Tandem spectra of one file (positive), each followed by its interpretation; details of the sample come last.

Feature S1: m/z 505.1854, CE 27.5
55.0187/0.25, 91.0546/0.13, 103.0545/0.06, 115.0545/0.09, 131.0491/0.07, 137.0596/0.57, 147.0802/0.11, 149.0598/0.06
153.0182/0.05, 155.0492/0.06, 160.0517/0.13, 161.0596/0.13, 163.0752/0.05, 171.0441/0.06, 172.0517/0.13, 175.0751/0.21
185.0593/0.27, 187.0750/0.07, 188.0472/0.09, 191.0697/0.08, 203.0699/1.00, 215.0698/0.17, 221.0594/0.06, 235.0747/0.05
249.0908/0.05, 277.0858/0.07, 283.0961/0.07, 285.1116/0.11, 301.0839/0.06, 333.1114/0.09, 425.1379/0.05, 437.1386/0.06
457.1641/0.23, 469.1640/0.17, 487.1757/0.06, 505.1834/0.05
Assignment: C29H29O8+; most likely C29H28O8 as [M+H]+. No structure assigned. Estimated probability 0.71.
Peak assignments: 505.1834 precursor | 487.1757 C29H27O7+ | 469.1640 C29H25O6+ | 457.1641 C28H25O6+ | 437.1386 C28H21O5+ | 425.1379 C27H21O5+ | 333.1114 C21H17O4+ | 285.1116 C17H17O4+ | 283.0961 C17H15O4+ | 277.0858 C18H13O3+ | 249.0908 C17H13O2+ | 235.0747 C16H11O2+ | 221.0594 C15H9O2+ | 215.0698 C13H11O3+ | 203.0699 C12H11O3+ | 191.0697 C11H11O3+ | 187.0750 C12H11O2+ | 185.0593 C12H9O2+ | 175.0751 C11H11O2+ | 172.0517 C11H8O2+• | 171.0441 C11H7O2+ | 163.0752 C10H11O2+ | 161.0596 C10H9O2+ | 160.0517 C10H8O2+• | 155.0492 C11H7O+ | 153.0182 C7H5O4+ | 149.0598 C9H9O2+ | 147.0802 C10H11O+ | 137.0596 C8H9O2+ | 131.0491 C9H7O+ | 115.0545 C9H7+ | 103.0545 C8H7+ | 91.0546 C7H7+ | 55.0187 C3H3O+

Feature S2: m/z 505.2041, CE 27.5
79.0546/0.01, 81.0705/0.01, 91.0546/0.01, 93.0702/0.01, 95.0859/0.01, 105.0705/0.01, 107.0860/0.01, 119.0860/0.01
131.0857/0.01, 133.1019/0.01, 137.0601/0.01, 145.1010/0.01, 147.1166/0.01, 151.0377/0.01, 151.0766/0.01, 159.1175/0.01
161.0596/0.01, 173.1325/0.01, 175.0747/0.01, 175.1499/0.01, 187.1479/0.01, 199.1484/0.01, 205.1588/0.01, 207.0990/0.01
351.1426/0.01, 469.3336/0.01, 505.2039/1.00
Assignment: Ion formula probably C24H34NaO10+. Estimated probability 0.89.
Peak assignments: 505.2039 precursor | 351.1426 C16H24NaO7+ | 207.0990 C10H16NaO3+ | 205.1588 C14H21O+ | 199.1484 C15H19+ | 187.1479 C14H19+ | 175.0747 C11H11O2+ | 173.1325 C13H17+ | 161.0596 C10H9O2+ | 159.1175 C12H15+ | 151.0377 C6H8NaO3+ | 147.1166 C11H15+ | 145.1010 C11H13+ | 137.0601 C8H9O2+ | 133.1019 C10H13+ | 131.0857 C10H11+ | 119.0860 C9H11+ | 107.0860 C8H11+ | 105.0705 C8H9+ | 95.0859 C7H11+ | 93.0702 C7H9+ | 91.0546 C7H7+ | 81.0705 C6H9+ | 79.0546 C6H7+

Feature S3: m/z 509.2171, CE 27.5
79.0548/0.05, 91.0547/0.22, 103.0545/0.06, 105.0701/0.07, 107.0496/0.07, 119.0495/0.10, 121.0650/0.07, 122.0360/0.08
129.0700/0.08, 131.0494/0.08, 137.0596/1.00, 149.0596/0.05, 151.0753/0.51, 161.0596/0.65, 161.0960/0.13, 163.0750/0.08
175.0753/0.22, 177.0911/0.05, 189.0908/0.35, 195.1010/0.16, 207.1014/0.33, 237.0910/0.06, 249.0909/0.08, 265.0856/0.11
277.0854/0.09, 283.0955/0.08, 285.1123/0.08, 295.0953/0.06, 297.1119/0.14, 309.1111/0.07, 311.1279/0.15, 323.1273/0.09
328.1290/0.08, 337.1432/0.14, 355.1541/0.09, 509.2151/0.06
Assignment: C29H33O8+; most likely C29H32O8 as [M+H]+. No structure assigned. Estimated probability 0.82.
Peak assignments: 509.2151 precursor | 355.1541 C21H23O5+ | 337.1432 C21H21O4+ | 323.1273 C20H19O4+ | 311.1279 C19H19O4+ | 297.1119 C18H17O4+ | 285.1123 C17H17O4+ | 277.0854 C18H13O3+ | 265.0856 C17H13O3+ | 249.0909 C17H13O2+ | 237.0910 C16H13O2+ | 207.1014 C12H15O3+ | 195.1010 C11H15O3+ | 189.0908 C12H13O2+ | 177.0911 C11H13O2+ | 175.0753 C11H11O2+ | 163.0750 C10H11O2+ | 161.0960 C11H13O+ | 161.0596 C10H9O2+ | 151.0753 C9H11O2+ | 149.0596 C9H9O2+ | 137.0596 C8H9O2+ | 131.0494 C9H7O+ | 129.0700 C10H9+ | 121.0650 C8H9O+ | 119.0495 C8H7O+ | 107.0496 C7H7O+ | 105.0701 C8H9+ | 103.0545 C8H7+ | 91.0547 C7H7+ | 79.0548 C6H7+

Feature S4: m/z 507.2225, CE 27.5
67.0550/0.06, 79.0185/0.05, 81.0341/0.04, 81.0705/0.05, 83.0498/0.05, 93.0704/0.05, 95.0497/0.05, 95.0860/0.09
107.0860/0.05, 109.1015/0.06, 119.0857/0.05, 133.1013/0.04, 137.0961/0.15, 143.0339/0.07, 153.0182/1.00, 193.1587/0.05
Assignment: Likely CC1=CC(=O)CC(C)(C)C1CCC(C)OC1OC(COC(=O)c2cc(O)c(O)c(O)c2)C(O)C(O)C1O or a close isomer (C26H36O11, [M+H-H2O]+). Estimated probability 0.75.
Peak assignments: 193.1587 C13H21O+ | 153.0182 C7H5O4+ | 143.0339 C6H7O4+ | 137.0961 C9H13O+ | 133.1013 C10H13+ | 119.0857 C9H11+ | 109.1015 C8H13+ | 107.0860 C8H11+ | 95.0860 C7H11+ | 95.0497 C6H7O+ | 93.0704 C7H9+ | 83.0498 C5H7O+ | 81.0705 C6H9+ | 81.0341 C5H5O+ | 79.0185 C5H3O+ | 67.0550 C5H7+
Possible structures for C26H36O11 [M+H-H2O]+ (probability): CC1=CC(=O)CC(C)(C)C1CCC(C)OC1OC(COC(=O)c2cc(O)c(O)c(O)c2)C(O)C(O)C1O, p=46% | not listed, p=54%

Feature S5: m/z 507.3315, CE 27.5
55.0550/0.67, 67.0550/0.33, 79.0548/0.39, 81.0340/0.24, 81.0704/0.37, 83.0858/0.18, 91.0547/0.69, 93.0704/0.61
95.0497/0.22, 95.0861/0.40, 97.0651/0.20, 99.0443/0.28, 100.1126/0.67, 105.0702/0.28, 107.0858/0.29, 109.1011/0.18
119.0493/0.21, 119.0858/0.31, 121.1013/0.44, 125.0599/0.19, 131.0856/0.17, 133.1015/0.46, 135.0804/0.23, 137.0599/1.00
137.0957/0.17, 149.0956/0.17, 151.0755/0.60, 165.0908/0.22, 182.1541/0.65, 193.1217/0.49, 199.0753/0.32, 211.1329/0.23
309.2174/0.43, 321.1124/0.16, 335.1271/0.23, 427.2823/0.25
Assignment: Ion formula probably C29H47O7+. Estimated probability 0.81.
Peak assignments: 211.1329 C12H19O3+ | 199.0753 C13H11O2+ | 193.1217 C12H17O2+ | 165.0908 C10H13O2+ | 151.0755 C9H11O2+ | 149.0956 C10H13O+ | 137.0957 C9H13O+ | 137.0599 C8H9O2+ | 135.0804 C9H11O+ | 133.1015 C10H13+ | 131.0856 C10H11+ | 125.0599 C7H9O2+ | 121.1013 C9H13+ | 119.0858 C9H11+ | 119.0493 C8H7O+ | 109.1011 C8H13+ | 107.0858 C8H11+ | 105.0702 C8H9+ | 99.0443 C5H7O2+ | 97.0651 C6H9O+ | 95.0861 C7H11+ | 95.0497 C6H7O+ | 93.0704 C7H9+ | 91.0547 C7H7+ | 83.0858 C6H11+ | 81.0704 C6H9+ | 81.0340 C5H5O+ | 79.0548 C6H7+ | 67.0550 C5H7+ | 55.0550 C4H7+

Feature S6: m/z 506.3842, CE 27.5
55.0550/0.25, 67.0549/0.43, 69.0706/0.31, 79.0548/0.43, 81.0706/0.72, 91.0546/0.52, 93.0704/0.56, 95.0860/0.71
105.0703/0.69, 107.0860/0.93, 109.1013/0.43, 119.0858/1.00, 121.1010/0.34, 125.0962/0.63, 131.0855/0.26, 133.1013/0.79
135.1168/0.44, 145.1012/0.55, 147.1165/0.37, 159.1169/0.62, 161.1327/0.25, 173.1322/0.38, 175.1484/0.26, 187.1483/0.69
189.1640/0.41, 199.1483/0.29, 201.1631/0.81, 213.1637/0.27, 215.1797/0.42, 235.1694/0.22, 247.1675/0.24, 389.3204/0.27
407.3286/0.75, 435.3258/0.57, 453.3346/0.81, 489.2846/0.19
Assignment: Tentatively Asiatic Acid, CC1CCC2(C(=O)O)CCC3(C)C(=CCC4C5(C)CC(O)C(O)C(C)(CO)C5CCC43C)C2C1C or a related isomer (C30H48O5, [M+NH4]+). Estimated probability 0.62.
Peak assignments: 435.3258 C30H43O2+ | 389.3204 C29H41+ | 235.1694 C15H23O2+ | 215.1797 C16H23+ | 213.1637 C16H21+ | 201.1631 C15H21+ | 199.1483 C15H19+ | 189.1640 C14H21+ | 187.1483 C14H19+ | 175.1484 C13H19+ | 173.1322 C13H17+ | 161.1327 C12H17+ | 159.1169 C12H15+ | 147.1165 C11H15+ | 145.1012 C11H13+ | 135.1168 C10H15+ | 133.1013 C10H13+ | 131.0855 C10H11+ | 125.0962 C8H13O+ | 121.1010 C9H13+ | 119.0858 C9H11+ | 109.1013 C8H13+ | 107.0860 C8H11+ | 105.0703 C8H9+ | 95.0860 C7H11+ | 93.0704 C7H9+ | 91.0546 C7H7+ | 81.0706 C6H9+ | 79.0548 C6H7+ | 69.0706 C5H9+ | 67.0549 C5H7+ | 55.0550 C4H7+
Possible structures for C30H48O5 [M+NH4]+ (probability): Asiatic Acid, CC1CCC2(C(=O)O)CCC3(C)C(=CCC4C5(C)CC(O)C(O)C(C)(CO)C5CCC43C)C2C1C, p=27% | bayogenin, CC1(C)CCC2(C(=O)O)CCC3(C)C(=CCC4C5(C)CC(O)C(O)C(C)(CO)C5CCC43C)C2C1, p=12% | uncaric acid, CC1CCC2(C(=O)O)CCC3(C)C(=CCC4C5(C)CCC(O)C(C)(C)C5C(O)CC43C)C2C1(C)O, p=9% | Uncargenin C, CC1(C)CCC2(C(=O)O)CCC3(C)C(=CCC4C5(C)CCC(O)C(C)(CO)C5C(O)CC43C)C2C1, p=9% | arjunic acid, CC1(C)CCC2(C(=O)O)CCC3(C)C(=CCC4C5(C)CC(O)C(O)C(C)(C)C5CCC43C)C2C1O, p=6% | not listed, p=37%

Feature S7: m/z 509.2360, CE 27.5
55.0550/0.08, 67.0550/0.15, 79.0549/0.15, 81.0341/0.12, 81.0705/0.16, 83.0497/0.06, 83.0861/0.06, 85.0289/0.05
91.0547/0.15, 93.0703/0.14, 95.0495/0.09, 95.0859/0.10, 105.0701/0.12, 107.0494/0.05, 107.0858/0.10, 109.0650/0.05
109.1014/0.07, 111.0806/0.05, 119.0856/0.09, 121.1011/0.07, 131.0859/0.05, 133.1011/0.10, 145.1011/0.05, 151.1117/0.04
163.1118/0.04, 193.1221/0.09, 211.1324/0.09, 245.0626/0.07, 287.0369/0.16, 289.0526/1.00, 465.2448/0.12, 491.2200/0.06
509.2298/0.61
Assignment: Fragments with one fitting formula: 133.1011 C10H13+, 121.1011 C9H13+, 119.0856 C9H11+, 109.1014 C8H13+, 107.0858 C8H11+, 107.0494 C7H7O+, 105.0701 C8H9+, 95.0859 C7H11+, 95.0495 C6H7O+, 93.0703 C7H9+, 91.0547 C7H7+, 85.0289 C4H5O2+, 83.0861 C6H11+, 83.0497 C5H7O+, 81.0705 C6H9+, 81.0341 C5H5O+, 79.0549 C6H7+. Possible markers: 91.0547 (benzyl or tropylium). Candidate ion formulas, none certain: C24H38NaO10+, score 0.25. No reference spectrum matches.

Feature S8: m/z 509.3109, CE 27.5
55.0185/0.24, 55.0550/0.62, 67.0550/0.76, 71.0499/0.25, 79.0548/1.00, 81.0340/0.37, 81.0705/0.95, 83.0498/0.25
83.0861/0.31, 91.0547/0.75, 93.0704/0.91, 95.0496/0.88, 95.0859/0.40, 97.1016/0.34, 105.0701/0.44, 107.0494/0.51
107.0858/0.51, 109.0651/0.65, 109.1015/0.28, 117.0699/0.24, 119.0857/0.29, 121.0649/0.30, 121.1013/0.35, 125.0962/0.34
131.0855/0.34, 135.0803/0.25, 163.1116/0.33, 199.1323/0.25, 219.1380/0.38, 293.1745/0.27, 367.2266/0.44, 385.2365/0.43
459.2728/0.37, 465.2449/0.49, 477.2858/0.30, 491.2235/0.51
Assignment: Ion formula probably C28H45O8+. Estimated probability 0.78.
Peak assignments: 477.2858 C27H41O7+ | 293.1745 C17H25O4+ | 219.1380 C14H19O2+ | 199.1323 C11H19O3+ | 163.1116 C11H15O+ | 135.0803 C9H11O+ | 131.0855 C10H11+ | 125.0962 C8H13O+ | 121.1013 C9H13+ | 121.0649 C8H9O+ | 119.0857 C9H11+ | 117.0699 C9H9+ | 109.1015 C8H13+ | 109.0651 C7H9O+ | 107.0858 C8H11+ | 107.0494 C7H7O+ | 105.0701 C8H9+ | 97.1016 C7H13+ | 95.0859 C7H11+ | 95.0496 C6H7O+ | 93.0704 C7H9+ | 91.0547 C7H7+ | 83.0861 C6H11+ | 83.0498 C5H7O+ | 81.0705 C6H9+ | 81.0340 C5H5O+ | 79.0548 C6H7+ | 71.0499 C4H7O+ | 67.0550 C5H7+ | 55.0550 C4H7+ | 55.0185 C3H3O+

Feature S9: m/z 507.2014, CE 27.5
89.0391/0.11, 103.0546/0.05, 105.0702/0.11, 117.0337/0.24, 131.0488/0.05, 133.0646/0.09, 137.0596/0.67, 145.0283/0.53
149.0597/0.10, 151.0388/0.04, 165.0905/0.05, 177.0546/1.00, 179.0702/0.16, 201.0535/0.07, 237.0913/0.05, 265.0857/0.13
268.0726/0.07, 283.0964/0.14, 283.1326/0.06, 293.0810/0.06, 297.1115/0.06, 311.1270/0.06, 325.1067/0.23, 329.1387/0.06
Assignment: C29H31O8+; most likely C29H30O8 as [M+H]+. No structure assigned. Estimated probability 0.84.
Peak assignments: 329.1387 C19H21O5+ | 325.1067 C19H17O5+ | 311.1270 C19H19O4+ | 297.1115 C18H17O4+ | 293.0810 C18H13O4+ | 283.1326 C18H19O3+ | 283.0964 C17H15O4+ | 265.0857 C17H13O3+ | 237.0913 C16H13O2+ | 179.0702 C10H11O3+ | 177.0546 C10H9O3+ | 165.0905 C10H13O2+ | 151.0388 C8H7O3+ | 149.0597 C9H9O2+ | 145.0283 C9H5O2+ | 137.0596 C8H9O2+ | 133.0646 C9H9O+ | 131.0488 C9H7O+ | 117.0337 C8H5O+ | 105.0702 C8H9+ | 103.0546 C8H7+ | 89.0391 C7H5+

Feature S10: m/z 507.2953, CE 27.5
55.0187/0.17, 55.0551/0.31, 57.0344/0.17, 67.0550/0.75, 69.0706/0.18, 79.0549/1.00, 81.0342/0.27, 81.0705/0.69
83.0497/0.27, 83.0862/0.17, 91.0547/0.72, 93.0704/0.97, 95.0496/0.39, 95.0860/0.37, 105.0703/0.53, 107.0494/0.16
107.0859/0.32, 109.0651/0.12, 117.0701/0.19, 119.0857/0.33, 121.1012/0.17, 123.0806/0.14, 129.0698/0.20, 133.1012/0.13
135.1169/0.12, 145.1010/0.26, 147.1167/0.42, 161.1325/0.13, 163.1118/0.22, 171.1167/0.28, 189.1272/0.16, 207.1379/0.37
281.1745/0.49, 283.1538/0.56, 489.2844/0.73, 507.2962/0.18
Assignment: Ion formula probably C28H43O8+. Estimated probability 0.81.
Peak assignments: 507.2962 precursor | 489.2844 C28H41O7+ | 283.1538 C15H23O5+ | 281.1745 C16H25O4+ | 207.1379 C13H19O2+ | 189.1272 C13H17O+ | 171.1167 C13H15+ | 163.1118 C11H15O+ | 161.1325 C12H17+ | 147.1167 C11H15+ | 145.1010 C11H13+ | 135.1169 C10H15+ | 133.1012 C10H13+ | 129.0698 C10H9+ | 123.0806 C8H11O+ | 121.1012 C9H13+ | 119.0857 C9H11+ | 117.0701 C9H9+ | 109.0651 C7H9O+ | 107.0859 C8H11+ | 107.0494 C7H7O+ | 105.0703 C8H9+ | 95.0860 C7H11+ | 95.0496 C6H7O+ | 93.0704 C7H9+ | 91.0547 C7H7+ | 83.0862 C6H11+ | 83.0497 C5H7O+ | 81.0705 C6H9+ | 81.0342 C5H5O+ | 79.0549 C6H7+ | 69.0706 C5H9+ | 67.0550 C5H7+ | 57.0344 C3H5O+ | 55.0551 C4H7+ | 55.0187 C3H3O+

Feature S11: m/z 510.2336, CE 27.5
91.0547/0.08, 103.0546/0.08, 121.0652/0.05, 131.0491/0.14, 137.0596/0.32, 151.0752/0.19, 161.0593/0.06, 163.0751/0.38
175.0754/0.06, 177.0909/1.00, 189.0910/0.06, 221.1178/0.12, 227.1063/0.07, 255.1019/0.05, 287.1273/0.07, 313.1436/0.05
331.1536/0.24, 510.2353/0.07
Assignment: Tentatively COc1cc(C2Oc3c(OC)cc(CCCO)cc3C2COC2OCC(O)C(O)C2O)ccc1O or a related isomer (C25H32O10, [M+NH4]+). Estimated probability 0.52.
Peak assignments: 510.2353 precursor | 331.1536 C19H23O5+ | 313.1436 C19H21O4+ | 287.1273 C17H19O4+ | 255.1019 C16H15O3+ | 227.1063 C15H15O2+ | 221.1178 C13H17O3+ | 189.0910 C12H13O2+ | 177.0909 C11H13O2+ | 175.0754 C11H11O2+ | 163.0751 C10H11O2+ | 161.0593 C10H9O2+ | 151.0752 C9H11O2+ | 137.0596 C8H9O2+ | 131.0491 C9H7O+ | 121.0652 C8H9O+ | 103.0546 C8H7+ | 91.0547 C7H7+
Possible structures for C25H32O10 [M+NH4]+ (probability): COc1cc(C2Oc3c(OC)cc(CCCO)cc3C2COC2OCC(O)C(O)C2O)ccc1O, p=37% | COc1cc(C2Oc3c(OC)cc(CCCO)cc3C2COC2OC(CO)C(O)C2O)ccc1O, p=3% | COc1cc(C2Oc3c(OC)cc(CCCOC4OCC(O)C(O)C4O)cc3C2CO)ccc1O (in silico), p=3% | not listed, p=57%

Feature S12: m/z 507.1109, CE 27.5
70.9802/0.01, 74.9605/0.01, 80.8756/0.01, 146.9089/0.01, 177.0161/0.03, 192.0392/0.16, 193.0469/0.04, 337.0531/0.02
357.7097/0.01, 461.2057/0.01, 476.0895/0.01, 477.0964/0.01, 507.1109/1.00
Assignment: Tentatively COc1cc(O)cc(OC)c1OC1OC(COC(=O)c2cc(O)c(O)c(O)c2)C(O)C(O)C1O or a related isomer (C21H24O13, [M+Na]+). Estimated probability 0.52.
Peak assignments: 507.1109 precursor | 337.0531 C13H14NaO9+ | 193.0469 C8H10NaO4+ | 192.0392 C8H9NaO4+• | 177.0161 C7H6NaO4+

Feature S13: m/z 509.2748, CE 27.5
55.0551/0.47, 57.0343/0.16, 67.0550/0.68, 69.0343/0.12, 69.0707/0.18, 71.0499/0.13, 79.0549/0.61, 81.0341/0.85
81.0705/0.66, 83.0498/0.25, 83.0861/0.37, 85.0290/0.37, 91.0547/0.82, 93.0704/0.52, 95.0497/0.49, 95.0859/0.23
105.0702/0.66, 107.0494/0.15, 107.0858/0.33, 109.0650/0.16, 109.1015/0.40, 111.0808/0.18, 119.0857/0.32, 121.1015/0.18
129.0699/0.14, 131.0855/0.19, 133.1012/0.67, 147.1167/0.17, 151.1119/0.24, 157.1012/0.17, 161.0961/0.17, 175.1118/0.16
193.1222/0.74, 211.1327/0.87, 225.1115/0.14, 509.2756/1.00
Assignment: Ion formula probably C27H41O9+. Estimated probability 0.79.
Peak assignments: 509.2756 precursor | 225.1115 C12H17O4+ | 211.1327 C12H19O3+ | 193.1222 C12H17O2+ | 175.1118 C12H15O+ | 161.0961 C11H13O+ | 157.1012 C12H13+ | 151.1119 C10H15O+ | 147.1167 C11H15+ | 133.1012 C10H13+ | 131.0855 C10H11+ | 129.0699 C10H9+ | 121.1015 C9H13+ | 119.0857 C9H11+ | 111.0808 C7H11O+ | 109.1015 C8H13+ | 109.0650 C7H9O+ | 107.0858 C8H11+ | 107.0494 C7H7O+ | 105.0702 C8H9+ | 95.0859 C7H11+ | 95.0497 C6H7O+ | 93.0704 C7H9+ | 91.0547 C7H7+ | 85.0290 C4H5O2+ | 83.0861 C6H11+ | 83.0498 C5H7O+ | 81.0705 C6H9+ | 81.0341 C5H5O+ | 79.0549 C6H7+ | 71.0499 C4H7O+ | 69.0707 C5H9+ | 69.0343 C4H5O+ | 67.0550 C5H7+ | 57.0343 C3H5O+ | 55.0551 C4H7+

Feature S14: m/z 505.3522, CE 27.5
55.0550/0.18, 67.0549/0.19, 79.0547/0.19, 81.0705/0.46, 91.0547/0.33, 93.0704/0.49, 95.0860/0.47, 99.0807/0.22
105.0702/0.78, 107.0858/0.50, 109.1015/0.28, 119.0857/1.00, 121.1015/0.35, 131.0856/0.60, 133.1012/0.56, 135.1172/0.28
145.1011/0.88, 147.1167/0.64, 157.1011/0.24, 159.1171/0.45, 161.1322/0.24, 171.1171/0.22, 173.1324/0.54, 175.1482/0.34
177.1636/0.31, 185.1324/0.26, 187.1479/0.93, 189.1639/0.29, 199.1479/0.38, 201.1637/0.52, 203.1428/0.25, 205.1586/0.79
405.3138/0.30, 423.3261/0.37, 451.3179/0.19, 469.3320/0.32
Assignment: Tentatively Arjungenin, CC1(C)CCC2(C(=O)O)CCC3(C)C(=CCC4C5(C)CC(O)C(O)C(C)(CO)C5CCC43C)C2C1O or a related isomer (C30H48O6, [M+H]+). Estimated probability 0.57.
Peak assignments: 469.3320 C30H45O4+ | 423.3261 C29H43O2+ | 205.1586 C14H21O+ | 203.1428 C14H19O+ | 201.1637 C15H21+ | 199.1479 C15H19+ | 189.1639 C14H21+ | 187.1479 C14H19+ | 185.1324 C14H17+ | 177.1636 C13H21+ | 175.1482 C13H19+ | 173.1324 C13H17+ | 171.1171 C13H15+ | 161.1322 C12H17+ | 159.1171 C12H15+ | 157.1011 C12H13+ | 147.1167 C11H15+ | 145.1011 C11H13+ | 135.1172 C10H15+ | 133.1012 C10H13+ | 131.0856 C10H11+ | 121.1015 C9H13+ | 119.0857 C9H11+ | 109.1015 C8H13+ | 107.0858 C8H11+ | 105.0702 C8H9+ | 99.0807 C6H11O+ | 95.0860 C7H11+ | 93.0704 C7H9+ | 91.0547 C7H7+ | 81.0705 C6H9+ | 79.0547 C6H7+ | 67.0549 C5H7+ | 55.0550 C4H7+
Possible structures for C30H48O6 [M+H]+ (probability): Myrianthic acid, CC1CCC2(C(=O)O)CCC3(C)C(=CCC4C5(C)CC(O)C(O)C(C)(CO)C5CCC43C)C2C1(C)O, p=15% | Arjungenin, CC1(C)CCC2(C(=O)O)CCC3(C)C(=CCC4C5(C)CC(O)C(O)C(C)(CO)C5CCC43C)C2C1O, p=10% | 1,2,3,19-Tetrahydroxyurs-12-en-28-oic acid, CC1CCC2(C(=O)O)CCC3(C)C(=CCC4C5(C)C(O)C(O)C(O)C(C)(C)C5CCC43C)C2C1(C)O, p=4% | not listed, p=71%

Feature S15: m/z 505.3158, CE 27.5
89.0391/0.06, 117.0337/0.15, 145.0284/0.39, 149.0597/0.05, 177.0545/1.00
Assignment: Ion formula probably C29H45O7+. Estimated probability 0.54.
Peak assignments: 177.0545 C10H9O3+ | 149.0597 C9H9O2+ | 145.0284 C9H5O2+ | 117.0337 C8H5O+ | 89.0391 C7H5+
Possible structures (probability): COc1cc(C=CC(=O)OCCCCCCCCCCCCCCC2C(=O)OC(C)C2O)ccc1O as [M+H]+ (in silico), p=6% | COc1cc(C=CC(=O)OCCCCCCCCCCCCCCCC(=O)OC(CO)CO)ccc1O as [M+H-H2O]+, p=6% | not listed, p=88%

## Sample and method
Source given for the study: Stachyurus yunnanensis
Acquired on: Q Exactive
Study: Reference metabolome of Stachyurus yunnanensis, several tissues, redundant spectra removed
